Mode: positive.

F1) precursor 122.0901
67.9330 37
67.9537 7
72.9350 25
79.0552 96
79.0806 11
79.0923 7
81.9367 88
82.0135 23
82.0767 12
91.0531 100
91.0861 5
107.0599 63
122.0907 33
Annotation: By mass alone: 91.0861 C3H11N2O+. No formula scored well. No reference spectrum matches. Observed at 157 s.

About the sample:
Organism: Homo sapiens
Mass spectrometer: 6540 Q-TOF LC/MS
Study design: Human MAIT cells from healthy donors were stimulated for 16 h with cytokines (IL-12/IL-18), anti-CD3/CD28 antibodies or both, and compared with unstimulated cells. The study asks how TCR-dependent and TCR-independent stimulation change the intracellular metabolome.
Sample: time: 16 h; treatment: unstimulated control; material: MAIT cells (CD161+ TCR Va7.2+), intracellular extract
Dataset: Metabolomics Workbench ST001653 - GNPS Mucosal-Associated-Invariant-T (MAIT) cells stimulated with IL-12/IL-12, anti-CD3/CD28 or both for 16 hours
